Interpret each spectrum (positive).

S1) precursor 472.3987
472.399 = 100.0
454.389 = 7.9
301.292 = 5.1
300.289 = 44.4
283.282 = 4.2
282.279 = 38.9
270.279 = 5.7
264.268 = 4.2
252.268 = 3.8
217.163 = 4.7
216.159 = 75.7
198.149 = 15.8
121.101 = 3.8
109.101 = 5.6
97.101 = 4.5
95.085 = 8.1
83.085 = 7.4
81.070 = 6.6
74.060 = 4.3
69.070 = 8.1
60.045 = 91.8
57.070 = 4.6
A weak lead: Cer 27:1;O4, C27H53NO5, [M+H]+. It comes off at 406 s.
Peak formulas, by exact mass: 472.399: precursor; 454.389: C27H52NO4+ loss of H2O; 300.289: C18H38NO2+; 282.279: C18H36NO+; 270.279: C17H36NO+; 264.268: C18H34N+; 252.268: C17H34N+; 216.159: C11H22NO3+; 198.149: C11H20NO2+; 109.101: C8H13+; 97.101: C7H13+; 95.085: C7H11+; 83.085: C6H11+; 81.070: C6H9+; 74.060: C3H8NO+; 69.070: C5H9+; 60.045: C2H6NO+; 57.070: C4H9+

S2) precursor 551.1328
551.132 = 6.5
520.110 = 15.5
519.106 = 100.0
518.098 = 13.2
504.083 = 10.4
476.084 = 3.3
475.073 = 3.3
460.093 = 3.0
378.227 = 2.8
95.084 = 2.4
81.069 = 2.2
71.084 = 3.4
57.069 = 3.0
Best ion formula, uncertain: C32H23O9+. It comes off at 512 s.
Peak formulas, by exact mass: 551.132: precursor; 519.106: C31H19O8+ loss of CH4O; 518.098: C31H18O8+•; 504.083: C30H16O8+•

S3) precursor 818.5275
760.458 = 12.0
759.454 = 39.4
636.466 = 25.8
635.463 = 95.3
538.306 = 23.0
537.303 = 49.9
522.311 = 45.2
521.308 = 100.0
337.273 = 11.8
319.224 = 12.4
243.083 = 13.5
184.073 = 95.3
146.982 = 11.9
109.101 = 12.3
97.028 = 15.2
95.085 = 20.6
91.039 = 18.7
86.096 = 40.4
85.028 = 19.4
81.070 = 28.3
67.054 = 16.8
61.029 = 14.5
Best ion formula, uncertain: C44H78NNaO9P+. It comes off at 544 s.
Peak formulas, by exact mass: 759.454: C41H69NaO9P+ loss of C3H9N; 337.273: C21H37O3+; 319.224: C18H32NaO3+; 243.083: C9H16NaO6+; 146.982: C2H5NaO4P+; 109.101: C8H13+; 97.028: C5H5O2+; 95.085: C7H11+; 91.039: C3H7O3+; 86.096: C5H12N+; 85.028: C4H5O2+; 81.070: C6H9+; 67.054: C5H7+; 61.029: C2H5O2+

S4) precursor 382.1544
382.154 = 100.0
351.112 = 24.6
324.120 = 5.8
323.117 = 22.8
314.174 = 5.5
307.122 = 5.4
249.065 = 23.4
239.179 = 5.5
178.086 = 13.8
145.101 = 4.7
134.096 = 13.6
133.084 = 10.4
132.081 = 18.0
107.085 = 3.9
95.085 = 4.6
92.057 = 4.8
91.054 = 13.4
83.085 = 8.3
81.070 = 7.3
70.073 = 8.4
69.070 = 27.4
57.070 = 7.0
[M+H]+ of C24H19N3O2; probably Benzomalvin-A, CN1C(=O)c2ccccc2-n2c(nc3ccccc3c2=O)C1Cc1ccccc1 or a near isomer. Class: Pyrimidodiazepines. It comes off at 492 s.
Chance of each structure for C24H19N3O2 [M+H]+: Benzomalvin-A, CN1C(=O)c2ccccc2-n2c(nc3ccccc3c2=O)C1Cc1ccccc1 (41%); other (59%)
Peak formulas, by exact mass: 382.154: precursor; 351.112: C23H15N2O2+ loss of CH5N; 323.117: C22H15N2O+ loss of C2H5NO; 307.122: C22H15N2+ loss of C2H5NO2; 249.065: C15H9N2O2+; 178.086: C10H12NO2+; 145.101: C11H13+; 134.096: C9H12N+; 132.081: C9H10N+; 107.085: C8H11+; 95.085: C7H11+; 91.054: C7H7+; 83.085: C6H11+; 81.070: C6H9+; 69.070: C5H9+; 57.070: C4H9+

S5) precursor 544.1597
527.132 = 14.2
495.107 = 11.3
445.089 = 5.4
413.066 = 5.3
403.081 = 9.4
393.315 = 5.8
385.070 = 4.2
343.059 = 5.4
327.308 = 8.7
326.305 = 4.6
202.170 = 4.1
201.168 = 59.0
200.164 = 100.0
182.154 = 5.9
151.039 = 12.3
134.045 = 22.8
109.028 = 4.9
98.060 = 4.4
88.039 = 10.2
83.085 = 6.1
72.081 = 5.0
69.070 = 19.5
Best ion formula, uncertain: C30H26NO9+. This ion alone may not settle the call. It comes off at 419 s.

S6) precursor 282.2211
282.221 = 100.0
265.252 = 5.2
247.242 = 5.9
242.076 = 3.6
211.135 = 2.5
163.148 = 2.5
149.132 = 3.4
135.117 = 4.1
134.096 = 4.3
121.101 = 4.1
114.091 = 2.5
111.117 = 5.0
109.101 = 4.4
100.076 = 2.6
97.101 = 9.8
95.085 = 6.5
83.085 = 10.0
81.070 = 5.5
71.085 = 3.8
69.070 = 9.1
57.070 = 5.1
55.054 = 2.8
Best ion formula, uncertain: C20H28N+. This scan alone may not settle the call. It comes off at 500 s.
Peak formulas, by exact mass: 282.221: precursor; 211.135: C15H17N+•; 163.148: C12H19+; 149.132: C11H17+; 135.117: C10H15+; 134.096: C9H12N+; 111.117: C8H15+; 109.101: C8H13+; 97.101: C7H13+; 95.085: C7H11+; 83.085: C6H11+; 81.070: C6H9+; 71.085: C5H11+; 69.070: C5H9+; 57.070: C4H9+; 55.054: C4H7+

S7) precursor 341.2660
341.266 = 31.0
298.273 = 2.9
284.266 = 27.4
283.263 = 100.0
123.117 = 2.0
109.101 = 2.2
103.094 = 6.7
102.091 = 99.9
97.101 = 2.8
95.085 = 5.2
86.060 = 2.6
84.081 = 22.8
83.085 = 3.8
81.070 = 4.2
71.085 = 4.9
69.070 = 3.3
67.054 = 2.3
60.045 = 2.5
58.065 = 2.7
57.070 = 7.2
Small ions: 102.091 C5H12NO+, 95.085 C7H11+, 84.081 C5H10N+, 57.070 C4H9+. Possible markers: 84.081 (lysine or pipecolate immonium). It comes off at 441 s.

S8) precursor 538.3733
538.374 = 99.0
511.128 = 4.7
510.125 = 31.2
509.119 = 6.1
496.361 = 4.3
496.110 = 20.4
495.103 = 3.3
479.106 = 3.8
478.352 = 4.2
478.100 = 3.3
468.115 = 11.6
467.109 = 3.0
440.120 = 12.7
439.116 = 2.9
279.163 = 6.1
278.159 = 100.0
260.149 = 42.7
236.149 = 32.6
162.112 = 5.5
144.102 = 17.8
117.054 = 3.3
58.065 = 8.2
Best ion formula, uncertain: C30H52NO7+. It comes off at 401 s.
Peak formulas, by exact mass: 538.374: precursor; 496.361: C28H50NO6+ loss of C2H2O; 478.352: C28H48NO5+ loss of C2H4O2; 278.159: C12H24NO6+; 260.149: C12H22NO5+; 236.149: C10H22NO5+; 162.112: C7H16NO3+; 144.102: C7H14NO2+; 58.065: C3H8N+

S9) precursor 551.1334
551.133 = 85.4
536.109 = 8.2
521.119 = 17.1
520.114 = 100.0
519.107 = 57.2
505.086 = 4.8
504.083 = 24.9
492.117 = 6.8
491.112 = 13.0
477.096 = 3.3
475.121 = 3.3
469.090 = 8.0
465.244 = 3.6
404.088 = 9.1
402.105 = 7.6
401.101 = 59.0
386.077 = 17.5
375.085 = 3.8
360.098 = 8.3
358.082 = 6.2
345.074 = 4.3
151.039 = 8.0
Likely formula C32H22O9 ([M+H]+, ion C32H23O9+). It comes off at 423 s.
Peak formulas, by exact mass: 551.133: precursor; 520.114: C31H20O8+•; 519.107: C31H19O8+ loss of CH4O; 504.083: C30H16O8+•; 491.112: C30H19O7+ loss of C2H4O2; 469.090: C27H17O8+ loss of C5H6O; 401.101: C24H17O6+; 386.077: C23H14O6+•; 345.074: C21H13O5+; 151.039: C8H7O3+

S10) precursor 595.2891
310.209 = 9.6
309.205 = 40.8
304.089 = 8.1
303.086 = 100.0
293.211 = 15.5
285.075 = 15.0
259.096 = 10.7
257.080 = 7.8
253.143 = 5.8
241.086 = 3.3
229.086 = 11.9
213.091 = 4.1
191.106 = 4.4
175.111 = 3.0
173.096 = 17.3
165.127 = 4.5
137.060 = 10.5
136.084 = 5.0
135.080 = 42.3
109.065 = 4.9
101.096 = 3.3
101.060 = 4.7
Best ion formula, uncertain: C34H43O9+. Class: Benzene and substituted derivatives. It comes off at 426 s.
Peak formulas, by exact mass: 309.205: C18H29O4+; 303.086: C16H15O6+; 293.211: C18H29O3+; 285.075: C16H13O5+; 259.096: C15H15O4+; 257.080: C15H13O4+; 253.143: C14H21O4+; 229.086: C14H13O3+; 213.091: C14H13O2+; 191.106: C12H15O2+; 173.096: C12H13O+; 165.127: C11H17O+; 137.060: C8H9O2+; 135.080: C9H11O+; 109.065: C7H9O+; 101.060: C5H9O2+

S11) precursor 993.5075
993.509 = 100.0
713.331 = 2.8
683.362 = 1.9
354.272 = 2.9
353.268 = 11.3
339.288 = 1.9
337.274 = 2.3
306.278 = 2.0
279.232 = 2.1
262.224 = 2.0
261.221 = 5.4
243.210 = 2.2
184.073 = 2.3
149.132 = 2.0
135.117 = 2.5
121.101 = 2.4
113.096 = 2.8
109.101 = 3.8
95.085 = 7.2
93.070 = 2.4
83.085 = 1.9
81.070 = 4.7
Small ions: 149.132 C11H17+, 135.117 C10H15+, 113.096 C7H13O+, 109.101 C8H13+, 95.085 C7H11+, 93.070 C7H9+, 83.085 C6H11+, 81.070 C6H9+. It comes off at 493 s.

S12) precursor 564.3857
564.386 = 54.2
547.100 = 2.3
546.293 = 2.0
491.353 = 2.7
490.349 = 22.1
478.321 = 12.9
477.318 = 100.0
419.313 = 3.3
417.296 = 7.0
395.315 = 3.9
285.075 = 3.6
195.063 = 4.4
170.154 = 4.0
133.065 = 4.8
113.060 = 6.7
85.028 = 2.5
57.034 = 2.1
Small ions: 113.060 C6H9O2+. Formula candidates: C30H55NNaO7+ 0.09. It comes off at 448 s.

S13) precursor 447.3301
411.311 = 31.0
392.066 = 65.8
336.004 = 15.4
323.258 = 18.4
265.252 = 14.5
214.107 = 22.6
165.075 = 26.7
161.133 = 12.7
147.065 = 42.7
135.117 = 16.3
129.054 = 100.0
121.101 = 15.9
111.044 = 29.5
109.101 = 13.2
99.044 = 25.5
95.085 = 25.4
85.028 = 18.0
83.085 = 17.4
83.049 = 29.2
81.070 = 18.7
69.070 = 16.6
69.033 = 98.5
Likely formula C24H46O7 ([M+H]+, ion C24H47O7+). This scan alone may not settle the call. It comes off at 433 s.
Peak formulas, by exact mass: 411.311: C24H43O5+ loss of 2 H2O; 265.252: C18H33O+; 165.075: C6H13O5+; 161.133: C12H17+; 147.065: C6H11O4+; 135.117: C10H15+; 129.054: C6H9O3+; 111.044: C6H7O2+; 109.101: C8H13+; 99.044: C5H7O2+; 95.085: C7H11+; 85.028: C4H5O2+; 83.085: C6H11+; 83.049: C5H7O+; 81.070: C6H9+; 69.070: C5H9+; 69.033: C4H5O+

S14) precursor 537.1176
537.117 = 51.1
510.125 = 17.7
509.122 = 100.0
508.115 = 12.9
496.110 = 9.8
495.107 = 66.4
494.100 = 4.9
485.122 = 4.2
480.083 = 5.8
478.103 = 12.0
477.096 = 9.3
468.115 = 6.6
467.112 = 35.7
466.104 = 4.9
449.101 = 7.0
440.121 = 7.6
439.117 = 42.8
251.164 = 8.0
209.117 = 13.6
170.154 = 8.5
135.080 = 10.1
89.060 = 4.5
Mass differences fit CO to 509.122, C2H2O to 495.107. Small ions: 170.154 C10H20NO+, 135.080 C9H11O+. It comes off at 413 s.

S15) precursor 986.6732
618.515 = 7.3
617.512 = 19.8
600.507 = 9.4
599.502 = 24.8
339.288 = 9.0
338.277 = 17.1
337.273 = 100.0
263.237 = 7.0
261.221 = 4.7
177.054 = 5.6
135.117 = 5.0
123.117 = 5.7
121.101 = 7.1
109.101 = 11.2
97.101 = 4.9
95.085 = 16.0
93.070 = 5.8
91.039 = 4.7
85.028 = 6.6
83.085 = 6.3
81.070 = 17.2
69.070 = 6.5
Small ions: 123.117 C9H15+, 109.101 C8H13+, 95.085 C7H11+, 93.070 C7H9+, 85.028 C4H5O2+, 83.085 C6H11+, 81.070 C6H9+, 69.070 C5H9+. It comes off at 587 s.

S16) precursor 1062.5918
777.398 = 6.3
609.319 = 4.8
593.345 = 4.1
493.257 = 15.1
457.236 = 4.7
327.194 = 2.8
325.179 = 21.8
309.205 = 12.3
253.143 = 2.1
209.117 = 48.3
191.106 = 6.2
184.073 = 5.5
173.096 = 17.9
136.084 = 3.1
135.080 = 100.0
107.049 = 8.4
Small ions: 135.080 C9H11O+, 107.049 C7H7O+. It comes off at 475 s.

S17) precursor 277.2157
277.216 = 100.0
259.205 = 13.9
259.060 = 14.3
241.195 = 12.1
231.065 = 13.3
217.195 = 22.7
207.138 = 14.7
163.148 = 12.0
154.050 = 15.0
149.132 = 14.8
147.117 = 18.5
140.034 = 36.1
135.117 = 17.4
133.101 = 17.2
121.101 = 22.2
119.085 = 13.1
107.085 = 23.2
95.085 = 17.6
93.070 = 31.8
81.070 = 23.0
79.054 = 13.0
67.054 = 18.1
Composition C18H29O2+; not identified further. May be an in-source fragment. It comes off at 535 s.
Peak formulas, by exact mass: 277.216: precursor; 259.205: C18H27O+ loss of H2O; 241.195: C18H25+ loss of 2 H2O; 217.195: C16H25+ loss of C2H4O2; 207.138: C13H19O2+ loss of C5H10; 163.148: C12H19+; 149.132: C11H17+; 147.117: C11H15+; 135.117: C10H15+; 133.101: C10H13+; 119.085: C9H11+; 107.085: C8H11+; 95.085: C7H11+; 93.070: C7H9+; 81.070: C6H9+; 79.054: C6H7+; 67.054: C5H7+

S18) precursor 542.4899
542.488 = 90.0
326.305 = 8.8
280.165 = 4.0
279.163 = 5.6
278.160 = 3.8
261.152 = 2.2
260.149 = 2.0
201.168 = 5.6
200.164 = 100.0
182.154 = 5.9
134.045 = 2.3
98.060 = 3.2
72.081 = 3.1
Best ion formula, uncertain: C31H64N3O4+. It comes off at 421 s.
Peak formulas, by exact mass: 542.488: precursor; 326.305: C20H40NO2+; 200.164: C11H22NO2+; 182.154: C11H20NO+

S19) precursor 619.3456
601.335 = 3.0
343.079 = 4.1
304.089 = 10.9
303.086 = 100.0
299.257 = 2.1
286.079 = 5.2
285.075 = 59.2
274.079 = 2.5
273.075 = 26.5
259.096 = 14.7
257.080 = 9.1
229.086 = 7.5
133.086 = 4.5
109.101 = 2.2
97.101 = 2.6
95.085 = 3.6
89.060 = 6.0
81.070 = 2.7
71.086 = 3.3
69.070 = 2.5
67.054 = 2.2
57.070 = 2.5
Small ions: 89.060 C4H9O2+. Formula candidates: C33H48N4NaO6+ 0.14. It comes off at 420 s.

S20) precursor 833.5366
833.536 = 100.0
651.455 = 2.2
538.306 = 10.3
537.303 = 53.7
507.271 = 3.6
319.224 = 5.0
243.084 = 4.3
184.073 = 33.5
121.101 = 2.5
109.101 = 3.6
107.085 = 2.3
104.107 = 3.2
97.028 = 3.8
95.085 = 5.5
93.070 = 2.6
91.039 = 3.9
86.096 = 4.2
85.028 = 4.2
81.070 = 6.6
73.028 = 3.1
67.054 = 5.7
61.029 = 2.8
Small ions: 109.101 C8H13+, 104.107 C5H14NO+, 97.028 C5H5O2+, 95.085 C7H11+, 91.039 C3H7O3+, 86.096 C5H12N+, 85.028 C4H5O2+, 81.070 C6H9+, 73.028 C3H5O2+, 67.054 C5H7+, 61.029 C2H5O2+. It comes off at 463 s.

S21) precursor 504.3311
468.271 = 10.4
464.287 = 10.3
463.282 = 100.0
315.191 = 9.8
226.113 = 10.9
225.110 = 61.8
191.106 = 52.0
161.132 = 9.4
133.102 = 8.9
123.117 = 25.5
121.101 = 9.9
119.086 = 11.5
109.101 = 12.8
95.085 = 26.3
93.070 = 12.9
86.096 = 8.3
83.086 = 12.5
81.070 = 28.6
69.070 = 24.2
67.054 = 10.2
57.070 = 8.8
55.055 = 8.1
Best ion formula, uncertain: C29H46NO6+. This scan alone may not settle the call. It comes off at 405 s.
Peak formulas, by exact mass: 191.106: C12H15O2+; 161.132: C12H17+; 133.102: C10H13+; 123.117: C9H15+; 119.086: C9H11+; 109.101: C8H13+; 95.085: C7H11+; 93.070: C7H9+; 86.096: C5H12N+; 83.086: C6H11+; 81.070: C6H9+; 69.070: C5H9+; 67.054: C5H7+; 57.070: C4H9+; 55.055: C4H7+

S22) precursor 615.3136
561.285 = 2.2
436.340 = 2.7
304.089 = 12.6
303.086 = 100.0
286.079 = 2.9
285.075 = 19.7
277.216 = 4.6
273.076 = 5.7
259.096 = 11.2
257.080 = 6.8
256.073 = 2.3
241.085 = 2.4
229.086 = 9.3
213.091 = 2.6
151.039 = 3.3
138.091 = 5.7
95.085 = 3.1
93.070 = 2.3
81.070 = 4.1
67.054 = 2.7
Best ion formula, uncertain: C34H47O10+. This ion alone may not settle the call. It comes off at 400 s.
Peak formulas, by exact mass: 303.086: C16H15O6+; 285.075: C16H13O5+; 277.216: C18H29O2+; 273.076: C15H13O5+; 259.096: C15H15O4+; 257.080: C15H13O4+; 229.086: C14H13O3+; 81.070: C6H9+

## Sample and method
Source: Alternaria
Mass spectrometer: Q Exactive
Time: 3 weeks
Extract: ethyl acetate
Material: fungal culture extract
Method: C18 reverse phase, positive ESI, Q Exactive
Dataset: Chemical and Genetic Fungal Diversity
MassIVE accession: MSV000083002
